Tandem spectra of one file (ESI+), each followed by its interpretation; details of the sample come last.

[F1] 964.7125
85.101	162	C6H13+
87.044	263	C4H7O2+
89.059	999	C4H9O2+
97.101	65	C7H13+
133.086	452	C6H13O3+
142.965	63
177.113	62
387.202	348	C19H31O8+
639.481	192
934.747	158
Annotation: [M+NH4]+ of C48H98O17; a weak lead is CCCCCCCCCCCCCCCCOCCOCCOCCOCCOCCOCCOCCOCCOCCOCCOCCOCCOCCOCCOCCOCCO or something close to it. Class: Organooxygen compounds. It comes off at 608 s.
Candidates for C48H98O17 [M+NH4]+, with the chance of each: CCCCCCCCCCCCCCCCOCCOCCOCCOCCOCCOCCOCCOCCOCCOCCOCCOCCOCCOCCOCCOCCO, p=57%; not listed, p=43%

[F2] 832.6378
85.101	180	C6H13+
87.044	210	C4H7O2+
89.059	999	C4H9O2+
97.101	86	C7H13+
117.091	86	C6H13O2+
133.086	436	C6H13O3+
177.112	94	C8H17O4+
227.201	725	C14H27O2+
299.060	84	C9H15O11+
626.507	81
Annotation: Ion C42H90NO14+, likely [M+NH4]+ of C42H86O14; structure open. Class: Organooxygen compounds. This scan alone may not settle the call. It comes off at 611 s.
Candidates for C42H86O14 [M+NH4]+, with the chance of each: CCCCCCCCCCCCCCCCOCCOCCOCCOCCOCCOCCOCCOCCOCCOCCOCCOCCOCCO, p=30%; not listed, p=70%

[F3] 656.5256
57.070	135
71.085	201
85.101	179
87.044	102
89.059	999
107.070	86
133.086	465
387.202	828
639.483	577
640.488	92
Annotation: Small ions: 133.086 C6H13O3+, 107.070 C4H11O3+, 89.059 C4H9O2+, 87.044 C4H7O2+, 85.101 C6H13+, 71.085 C5H11+, 57.070 C4H9+. Formula: undetermined. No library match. It comes off at 614 s.

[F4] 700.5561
71.086	48	C5H11+
85.101	72	C6H13+
89.060	296	C4H9O2+
133.086	124	C6H13O3+
186.222	999	C12H28N+
187.225	510
188.228	73
371.162	119
372.164	76
373.159	89
Annotation: Best ion formula, uncertain: C36H78NO11+. It comes off at 614 s.

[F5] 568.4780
57.071	87	C4H9+
71.085	208	C5H11+
85.101	250	C6H13+
87.044	46	C4H7O2+
89.059	999
107.070	86	C4H11O3+
117.092	59
130.087	59
133.086	503
177.113	70
Annotation: [M+NH4]+ of C30H62O8; a weak lead is CCCCCCCCCCCCCCCCOCCOCCOCCOCCOCCOCCOCCO or something close to it. Class: Organooxygen compounds. It comes off at 616 s.
Candidates for C30H62O8 [M+NH4]+, with the chance of each: CCCCCCCCCCCCCCCCOCCOCCOCCOCCOCCOCCOCCO, p=65%; not listed, p=35%

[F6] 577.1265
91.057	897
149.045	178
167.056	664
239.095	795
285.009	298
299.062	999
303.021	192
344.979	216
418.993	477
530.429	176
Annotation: Likely siloxane background ion. It comes off at 617 s.

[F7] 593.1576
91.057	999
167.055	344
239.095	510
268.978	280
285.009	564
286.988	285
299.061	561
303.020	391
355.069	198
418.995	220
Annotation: Likely siloxane background ion. It comes off at 618 s.

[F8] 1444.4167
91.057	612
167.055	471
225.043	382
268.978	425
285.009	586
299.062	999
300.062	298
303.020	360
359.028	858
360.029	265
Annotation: Likely siloxane background ion. It comes off at 626 s.

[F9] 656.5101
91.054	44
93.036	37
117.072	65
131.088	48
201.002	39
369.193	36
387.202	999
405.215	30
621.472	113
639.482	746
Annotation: Neutral losses: NH3 to 639.482, H2O + NH3 to 621.472. Formula: undetermined. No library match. It comes off at 627 s.

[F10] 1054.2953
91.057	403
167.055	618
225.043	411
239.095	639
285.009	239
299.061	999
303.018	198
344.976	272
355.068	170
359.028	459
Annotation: Likely siloxane background ion. It comes off at 632 s.

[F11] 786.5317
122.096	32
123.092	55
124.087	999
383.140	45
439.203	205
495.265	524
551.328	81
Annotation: Small ions: 124.087 C6H10N3+, 123.092 C7H11N2+. Formula: undetermined. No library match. It comes off at 641 s.

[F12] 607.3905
57.070	23
307.110	21
327.078	139	C18H16O4P+
383.141	586	C22H24O4P+
384.144	93
439.203	999	C26H32O4P+ (C12H24 lost)
440.206	193
495.266	781	C30H40O4P+ (C8H16 lost)
496.269	179
Annotation: Ion C38H56O4P+, likely [M+H]+ of C38H55O4P; structure open. Class: Organic phosphoric acids and derivatives. It comes off at 644 s.
Candidates for C38H55O4P [M+H]+, with the chance of each: CC(C)(C)c1ccc(OP(=O)(Oc2ccc(C(C)(C)C)cc2C(C)(C)C)Oc2ccc(C(C)(C)C)cc2C(C)(C)C)cc1 (in silico), p=20%; not listed, p=80%

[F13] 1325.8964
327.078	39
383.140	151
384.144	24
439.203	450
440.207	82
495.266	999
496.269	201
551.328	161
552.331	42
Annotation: Likely Tris(2,4-di-tert-butylphenyl)phosphate, CC(C)(C)c1ccc(OP(=O)(Oc2ccc(C(C)(C)C)cc2C(C)(C)C)Oc2ccc(C(C)(C)C)cc2C(C)(C)C)c(C(C)(C)C)c1 (C42H63O4P, [2M+H]+). Class: Organic phosphoric acids and derivatives. Another ion of the same compound would help confirm this. It comes off at 645 s.

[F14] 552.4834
57.070	89	C4H9+
71.085	220	C5H11+
85.101	214	C6H13+
89.059	999
97.101	63	C7H13+
107.070	93	C4H11O3+
133.086	456
177.112	90
383.140	115
439.202	111
Annotation: [M+NH4]+ of C30H62O7; a weak lead is CCCCCCCCCCCCCCCCCCOCCOCCOCCOCCOCCOCCO or something close to it. Class: Organooxygen compounds. It comes off at 653 s.
Candidates for C30H62O7 [M+NH4]+, with the chance of each: CCCCCCCCCCCCCCCCCCOCCOCCOCCOCCOCCOCCO, p=63%; not listed, p=37%

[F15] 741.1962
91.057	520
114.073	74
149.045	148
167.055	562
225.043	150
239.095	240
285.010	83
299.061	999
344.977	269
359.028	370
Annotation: Likely siloxane background ion. It comes off at 661 s.

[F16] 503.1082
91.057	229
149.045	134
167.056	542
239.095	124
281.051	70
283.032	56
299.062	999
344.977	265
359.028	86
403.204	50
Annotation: Likely siloxane background ion. It comes off at 662 s.

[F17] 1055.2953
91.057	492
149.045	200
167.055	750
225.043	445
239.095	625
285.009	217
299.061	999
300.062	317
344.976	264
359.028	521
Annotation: Likely siloxane background ion. It comes off at 673 s.

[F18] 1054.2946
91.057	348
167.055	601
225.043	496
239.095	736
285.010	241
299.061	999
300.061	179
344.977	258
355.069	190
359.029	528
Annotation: Likely siloxane background ion. It comes off at 680 s.

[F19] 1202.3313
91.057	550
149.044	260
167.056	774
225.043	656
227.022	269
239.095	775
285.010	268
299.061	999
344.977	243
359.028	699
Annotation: Likely siloxane background ion. It comes off at 684 s.

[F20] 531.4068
57.070	89	C4H9+
69.070	28
71.085	131	C5H11+
73.028	143	C3H5O2+
77.005	64	C2H5OS+
85.101	111	C6H13+
97.101	51	C7H13+
105.000	999	C3H5O2S+
123.011	58	C3H7O3S+
146.027	20
Annotation: [M+H]+ of C30H58O5S; probably CCCCCCCCCCCCOC(=O)CCSCCC(=O)OCCCCCCC(O)CCCCC or a near isomer. Class: Carboxylic acids and derivatives. It comes off at 688 s.
Candidates for C30H58O5S [M+H]+, with the chance of each: Didodecyl 3,3'-sulphinylbispropionate, CCCCCCCCCCCCOC(=O)CC[S+]([O-])CCC(=O)OCCCCCCCCCCCC, p=30%; CCCCCCCCCCCCOC(=O)CCSCCC(=O)OCCCCCCC(O)CCCCC, p=5%; CCCCCCCCCCCCOC(=O)CCSCC(O)C(=O)OCCCCCCCCCCCC, p=4%; CC(C)CCCCCCCCCOC(=O)CC[S+]([O-])CCC(=O)OCCCCCCCCCC(C)C (in silico), p=3%; CCCCCCCCCCCCOC(=O)CCSCCC(=O)OCCCCCCCCCCCCO (in silico), p=3%; not listed, p=55%

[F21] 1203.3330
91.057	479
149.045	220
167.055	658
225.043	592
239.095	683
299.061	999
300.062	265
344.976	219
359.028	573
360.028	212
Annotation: Likely siloxane background ion. It comes off at 692 s.

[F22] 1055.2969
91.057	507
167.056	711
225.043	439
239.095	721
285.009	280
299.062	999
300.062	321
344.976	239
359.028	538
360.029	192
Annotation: Likely siloxane background ion. It comes off at 695 s.

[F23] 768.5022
248.237	40
250.253	999	C17H32N+
262.253	60	C18H32N+
264.232	113	C17H30NO+
280.266	42
282.243	212	C17H32NO2+
460.450	112	C31H58NO+
472.451	64	C32H58NO+
490.461	262	C32H60NO2+
508.470	44	C32H62NO3+
Annotation: Probably PI-Cer 32:1;O3, C38H74NO12P, as [M+H]+. It comes off at 709 s.

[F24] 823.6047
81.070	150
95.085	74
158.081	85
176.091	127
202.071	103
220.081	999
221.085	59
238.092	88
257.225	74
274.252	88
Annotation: Small ions: 95.085 C7H11+, 81.070 C6H9+. Formula: undetermined. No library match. It comes off at 710 s.

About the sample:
Instrument: LTQ Orbitrap Elite
Preparation in this study: Culture supernatant extracted by solid phase extraction on PPL at pH 2 or pH 8, eluted with methanol; LC-MS/MS on LTQ Orbitrap Elite, HCD 25 fragmentation in some runs.
Run type: standard
Material: palytoxin standard
Title: Non-targted LC-MS/MS of Ostreopsis exometabolome from culture PPL extracts and PLTX standard
